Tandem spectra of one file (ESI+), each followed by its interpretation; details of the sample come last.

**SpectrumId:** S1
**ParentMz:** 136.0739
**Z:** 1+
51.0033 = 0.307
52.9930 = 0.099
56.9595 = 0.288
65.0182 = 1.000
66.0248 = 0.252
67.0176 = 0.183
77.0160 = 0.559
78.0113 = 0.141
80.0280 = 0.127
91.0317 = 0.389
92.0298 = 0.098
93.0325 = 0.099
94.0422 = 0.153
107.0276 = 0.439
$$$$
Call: Tentative composition C8H10NO+. A better scan would help confirm this. Much of the strong signal is not assigned to this ion. Retention 0.8 min.

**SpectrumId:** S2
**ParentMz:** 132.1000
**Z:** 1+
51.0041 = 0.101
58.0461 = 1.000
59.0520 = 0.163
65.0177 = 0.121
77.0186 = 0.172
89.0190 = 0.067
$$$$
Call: Tentative composition C6H14NO2+. A better scan would help confirm this. Much of the strong signal is not assigned to this ion. Retention 0.8 min.

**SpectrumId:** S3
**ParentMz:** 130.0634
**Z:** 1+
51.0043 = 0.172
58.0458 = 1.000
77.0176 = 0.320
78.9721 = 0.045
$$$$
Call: Tentative composition C9H8N+. A better scan would help confirm this. Much of the strong signal is not assigned to this ion. Retention 0.8 min.

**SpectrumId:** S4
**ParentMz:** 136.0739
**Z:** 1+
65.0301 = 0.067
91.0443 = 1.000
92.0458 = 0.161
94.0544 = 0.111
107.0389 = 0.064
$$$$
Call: Composition C8H10NO+; not identified further. A better scan would help confirm this. Much of the strong signal is not assigned to this ion. Retention 0.9 min.

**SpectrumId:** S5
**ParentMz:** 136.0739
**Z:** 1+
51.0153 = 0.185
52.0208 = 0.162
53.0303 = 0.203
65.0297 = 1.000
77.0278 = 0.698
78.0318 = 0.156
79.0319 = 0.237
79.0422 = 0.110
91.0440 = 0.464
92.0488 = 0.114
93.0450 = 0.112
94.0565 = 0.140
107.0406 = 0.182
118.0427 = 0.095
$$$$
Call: Composition C8H10NO+; not identified further. A better scan would help confirm this. Much of the strong signal is not assigned to this ion. Retention 0.9 min.

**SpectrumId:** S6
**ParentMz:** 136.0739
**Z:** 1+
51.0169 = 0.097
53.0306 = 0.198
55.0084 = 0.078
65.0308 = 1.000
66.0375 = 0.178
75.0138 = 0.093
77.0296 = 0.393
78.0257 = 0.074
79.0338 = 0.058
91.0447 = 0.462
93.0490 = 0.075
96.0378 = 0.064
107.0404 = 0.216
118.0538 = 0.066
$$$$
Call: Tentative composition C8H10NO+. A better scan would help confirm this. Much of the strong signal is not assigned to this ion. Retention 0.9 min.

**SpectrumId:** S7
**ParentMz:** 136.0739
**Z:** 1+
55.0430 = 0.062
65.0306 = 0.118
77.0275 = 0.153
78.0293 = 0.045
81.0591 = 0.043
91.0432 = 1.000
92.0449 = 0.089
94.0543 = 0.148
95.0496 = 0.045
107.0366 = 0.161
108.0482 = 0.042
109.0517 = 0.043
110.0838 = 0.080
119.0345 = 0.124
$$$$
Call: Composition C8H10NO+; not identified further. A better scan would help confirm this. Much of the strong signal is not assigned to this ion. Retention 0.9 min.

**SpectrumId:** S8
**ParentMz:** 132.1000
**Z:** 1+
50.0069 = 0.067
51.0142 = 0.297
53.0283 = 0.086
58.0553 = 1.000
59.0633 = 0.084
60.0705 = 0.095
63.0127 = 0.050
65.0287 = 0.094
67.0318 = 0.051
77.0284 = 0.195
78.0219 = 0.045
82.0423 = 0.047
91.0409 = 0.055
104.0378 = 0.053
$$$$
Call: Tentative composition C6H14NO2+. A better scan would help confirm this. Much of the strong signal is not assigned to this ion. Retention 0.9 min.

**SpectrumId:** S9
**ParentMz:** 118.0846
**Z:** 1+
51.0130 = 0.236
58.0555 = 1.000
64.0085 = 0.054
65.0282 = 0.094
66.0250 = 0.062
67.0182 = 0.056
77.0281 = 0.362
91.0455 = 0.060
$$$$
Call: Tentative composition C5H12NO2+. A better scan would help confirm this. Much of the strong signal is not assigned to this ion. Retention 0.9 min.

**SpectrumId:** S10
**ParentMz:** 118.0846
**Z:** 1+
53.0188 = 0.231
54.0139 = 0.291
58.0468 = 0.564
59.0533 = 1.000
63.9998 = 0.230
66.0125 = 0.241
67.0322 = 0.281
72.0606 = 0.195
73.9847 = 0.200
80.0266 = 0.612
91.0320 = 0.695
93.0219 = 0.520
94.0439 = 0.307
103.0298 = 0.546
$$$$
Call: Tentative composition C5H12NO2+. A better scan would help confirm this. Retention 1.0 min.

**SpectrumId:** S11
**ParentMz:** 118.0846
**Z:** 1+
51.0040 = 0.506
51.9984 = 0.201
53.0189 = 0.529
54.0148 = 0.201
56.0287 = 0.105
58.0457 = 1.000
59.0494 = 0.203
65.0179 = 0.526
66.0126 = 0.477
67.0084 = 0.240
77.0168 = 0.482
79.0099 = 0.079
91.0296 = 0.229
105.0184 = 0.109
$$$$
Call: Tentative composition C5H12NO2+. A better scan would help confirm this. Much of the strong signal is not assigned to this ion. Retention 1.0 min.

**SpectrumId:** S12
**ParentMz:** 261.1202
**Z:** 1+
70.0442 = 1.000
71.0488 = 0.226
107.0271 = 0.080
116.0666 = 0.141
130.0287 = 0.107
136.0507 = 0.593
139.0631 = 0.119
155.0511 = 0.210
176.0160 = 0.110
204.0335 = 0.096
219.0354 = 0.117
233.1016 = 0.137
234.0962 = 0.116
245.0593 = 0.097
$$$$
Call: Tentative composition C14H17N2O3+. A better scan would help confirm this. Retention 1.0 min.

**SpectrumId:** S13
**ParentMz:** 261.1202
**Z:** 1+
70.0434 = 0.675
77.0144 = 0.156 C4HN2+
91.0299 = 0.287 C5H3N2+
98.0357 = 0.236
99.0656 = 0.085
107.0246 = 1.000 C5H3N2O+
108.0287 = 0.196
113.0425 = 0.064
119.0231 = 0.190
121.0419 = 0.080
130.0253 = 0.075
133.0646 = 0.086 C9H9O+
160.0233 = 0.067
170.0229 = 0.071
$$$$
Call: C14H17N2O3+; most likely C14H16N2O3 as [M+H]+. No structure assigned. A better scan would help confirm this. Retention 1.0 min.

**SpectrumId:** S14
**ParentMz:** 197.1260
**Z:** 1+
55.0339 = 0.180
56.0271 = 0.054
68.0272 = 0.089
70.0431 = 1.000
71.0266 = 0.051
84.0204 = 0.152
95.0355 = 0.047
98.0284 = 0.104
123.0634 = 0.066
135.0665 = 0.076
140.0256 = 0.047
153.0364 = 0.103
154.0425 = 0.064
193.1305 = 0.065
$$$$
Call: Composition C10H17N2O2+; not identified further. A better scan would help confirm this. Much of the strong signal is not assigned to this ion. Retention 1.0 min.

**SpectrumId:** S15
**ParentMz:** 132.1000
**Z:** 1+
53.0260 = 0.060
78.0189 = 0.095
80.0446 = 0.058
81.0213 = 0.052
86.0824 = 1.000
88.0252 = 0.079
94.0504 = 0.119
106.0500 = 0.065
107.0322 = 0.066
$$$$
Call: Tentative composition C6H14NO2+. A better scan would help confirm this. Retention 1.0 min.

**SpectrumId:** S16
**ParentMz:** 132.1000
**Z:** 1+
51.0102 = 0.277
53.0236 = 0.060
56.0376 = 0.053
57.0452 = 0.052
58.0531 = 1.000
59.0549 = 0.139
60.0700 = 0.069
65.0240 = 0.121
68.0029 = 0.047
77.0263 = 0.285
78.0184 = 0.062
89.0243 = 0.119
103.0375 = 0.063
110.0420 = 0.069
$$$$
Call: Tentative composition C6H14NO2+. A better scan would help confirm this. Much of the strong signal is not assigned to this ion. Retention 1.0 min.

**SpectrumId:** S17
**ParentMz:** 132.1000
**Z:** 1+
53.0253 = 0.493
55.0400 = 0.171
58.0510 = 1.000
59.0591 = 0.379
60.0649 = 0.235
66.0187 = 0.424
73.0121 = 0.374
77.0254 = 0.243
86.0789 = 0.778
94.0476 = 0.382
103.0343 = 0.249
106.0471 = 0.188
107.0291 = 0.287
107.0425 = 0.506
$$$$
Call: Tentative composition C6H14NO2+. A better scan would help confirm this. Much of the strong signal is not assigned to this ion. Retention 1.1 min.

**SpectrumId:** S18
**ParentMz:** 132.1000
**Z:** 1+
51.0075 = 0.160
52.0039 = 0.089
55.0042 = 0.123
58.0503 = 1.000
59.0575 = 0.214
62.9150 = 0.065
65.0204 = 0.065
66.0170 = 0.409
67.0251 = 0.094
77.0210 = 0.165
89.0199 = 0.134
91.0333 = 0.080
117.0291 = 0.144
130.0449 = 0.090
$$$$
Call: Tentative composition C6H14NO2+. A better scan would help confirm this. Much of the strong signal is not assigned to this ion. Retention 1.1 min.

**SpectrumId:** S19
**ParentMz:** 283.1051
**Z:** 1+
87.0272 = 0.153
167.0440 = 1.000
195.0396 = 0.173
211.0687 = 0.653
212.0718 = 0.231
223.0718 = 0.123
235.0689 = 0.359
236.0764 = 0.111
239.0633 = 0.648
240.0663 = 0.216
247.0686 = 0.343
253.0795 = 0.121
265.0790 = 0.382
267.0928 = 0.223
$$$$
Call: Tentative composition C16H15N2O3+. A better scan would help confirm this. Retention 1.1 min.

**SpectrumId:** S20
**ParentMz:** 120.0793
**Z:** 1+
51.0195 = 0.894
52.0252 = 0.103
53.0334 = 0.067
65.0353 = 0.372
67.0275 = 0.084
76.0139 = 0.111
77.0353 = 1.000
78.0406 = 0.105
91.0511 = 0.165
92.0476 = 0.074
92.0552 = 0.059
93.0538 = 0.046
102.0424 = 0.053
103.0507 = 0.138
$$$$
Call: Composition C8H10N+; not identified further. A better scan would help confirm this. Much of the strong signal is not assigned to this ion. Retention 1.1 min.

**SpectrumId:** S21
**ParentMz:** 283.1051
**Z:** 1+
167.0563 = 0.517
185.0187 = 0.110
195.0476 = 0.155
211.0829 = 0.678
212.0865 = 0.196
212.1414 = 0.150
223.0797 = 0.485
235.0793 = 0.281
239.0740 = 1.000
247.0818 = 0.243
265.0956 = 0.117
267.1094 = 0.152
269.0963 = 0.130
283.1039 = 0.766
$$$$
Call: Tentative composition C16H15N2O3+. A better scan would help confirm this. Much of the strong signal is not assigned to this ion. Retention 1.1 min.

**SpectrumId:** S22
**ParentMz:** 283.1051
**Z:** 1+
70.0608 = 0.063
84.0736 = 0.070
140.0472 = 0.106
141.0453 = 0.079 C9H5N2+
167.0564 = 1.000
168.0594 = 0.169
169.0691 = 0.237
193.0710 = 0.221
206.0783 = 0.082
207.0836 = 0.135
211.0837 = 0.095
223.0834 = 0.084
224.0824 = 0.064
247.0774 = 0.084
$$$$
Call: C16H15N2O3+; most likely C16H14N2O3 as [M+H]+. No structure assigned. Likely class: Harmala alkaloids. A better scan would help confirm this. Retention 1.1 min.

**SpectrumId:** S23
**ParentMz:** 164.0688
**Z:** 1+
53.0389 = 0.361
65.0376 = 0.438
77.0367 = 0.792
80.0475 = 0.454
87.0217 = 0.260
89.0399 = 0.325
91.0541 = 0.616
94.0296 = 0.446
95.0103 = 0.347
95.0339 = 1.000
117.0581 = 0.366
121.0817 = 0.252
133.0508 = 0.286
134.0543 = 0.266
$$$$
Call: Composition C9H10NO2+; not identified further. A better scan would help confirm this. Much of the strong signal is not assigned to this ion. Retention 1.1 min.

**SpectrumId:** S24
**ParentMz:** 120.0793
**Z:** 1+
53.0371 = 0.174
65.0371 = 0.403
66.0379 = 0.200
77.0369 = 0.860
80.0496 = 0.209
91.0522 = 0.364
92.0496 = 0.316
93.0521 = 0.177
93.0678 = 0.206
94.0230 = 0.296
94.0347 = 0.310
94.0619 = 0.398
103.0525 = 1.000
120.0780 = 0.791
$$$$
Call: Precursor loses NH3 to 103.0525, HCN to 93.0678. Tentative formulas, best first: C8H10N+ (score 0.75, explains 43%). If C8H10N+: fragments: 103.0525 C8H7+, 92.0496 C6H6N+, 80.0496 C5H6N+, 77.0369 C6H5+, 65.0371 C5H5+, 53.0371 C4H5+. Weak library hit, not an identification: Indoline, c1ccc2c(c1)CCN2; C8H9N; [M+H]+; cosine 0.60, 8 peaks. Retention 1.1 min.

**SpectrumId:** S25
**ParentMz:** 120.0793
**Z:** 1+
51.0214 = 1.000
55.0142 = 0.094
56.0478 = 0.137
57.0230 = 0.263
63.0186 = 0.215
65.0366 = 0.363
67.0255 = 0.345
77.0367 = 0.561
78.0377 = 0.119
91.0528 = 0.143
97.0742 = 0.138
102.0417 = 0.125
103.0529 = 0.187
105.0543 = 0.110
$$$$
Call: Composition C8H10N+; not identified further. A better scan would help confirm this. Much of the strong signal is not assigned to this ion. Retention 1.1 min.

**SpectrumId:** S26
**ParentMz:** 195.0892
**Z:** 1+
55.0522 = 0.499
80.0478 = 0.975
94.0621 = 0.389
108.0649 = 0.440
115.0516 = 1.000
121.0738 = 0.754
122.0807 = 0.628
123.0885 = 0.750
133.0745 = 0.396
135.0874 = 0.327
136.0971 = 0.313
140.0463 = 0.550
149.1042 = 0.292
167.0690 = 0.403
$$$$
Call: Tentative composition C13H11N2+. A better scan would help confirm this. Much of the strong signal is not assigned to this ion. Retention 1.1 min.

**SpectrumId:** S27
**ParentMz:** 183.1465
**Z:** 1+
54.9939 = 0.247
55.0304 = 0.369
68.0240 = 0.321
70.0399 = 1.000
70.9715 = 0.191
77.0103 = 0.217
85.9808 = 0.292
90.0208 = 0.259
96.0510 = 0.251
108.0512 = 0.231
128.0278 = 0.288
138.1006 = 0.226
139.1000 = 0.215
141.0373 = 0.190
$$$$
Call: Tentative composition C10H19N2O+. A better scan would help confirm this. Much of the strong signal is not assigned to this ion. Retention 1.2 min.

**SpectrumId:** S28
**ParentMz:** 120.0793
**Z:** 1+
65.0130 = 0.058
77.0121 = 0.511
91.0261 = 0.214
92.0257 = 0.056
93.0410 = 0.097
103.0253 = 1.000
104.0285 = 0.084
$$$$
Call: Tentative composition C8H10N+. Much of the strong signal is not assigned to this ion. Retention 1.2 min.

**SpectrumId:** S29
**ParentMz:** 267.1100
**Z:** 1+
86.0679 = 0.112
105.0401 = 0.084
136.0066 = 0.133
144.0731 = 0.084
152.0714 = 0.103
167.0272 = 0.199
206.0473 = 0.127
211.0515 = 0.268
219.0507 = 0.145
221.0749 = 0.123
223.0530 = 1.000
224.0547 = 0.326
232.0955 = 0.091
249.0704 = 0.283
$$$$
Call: Tentative composition C16H15N2O2+. A better scan would help confirm this. Much of the strong signal is not assigned to this ion. Retention 1.2 min.

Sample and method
Organism: Antarctic bacteria
Instrument: Agilent QTOF
Study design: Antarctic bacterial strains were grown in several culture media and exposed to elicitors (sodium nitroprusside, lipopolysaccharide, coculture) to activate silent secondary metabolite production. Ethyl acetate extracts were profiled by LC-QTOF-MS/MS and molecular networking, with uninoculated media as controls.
Medium: R2YE
Treatment: untreated control
Data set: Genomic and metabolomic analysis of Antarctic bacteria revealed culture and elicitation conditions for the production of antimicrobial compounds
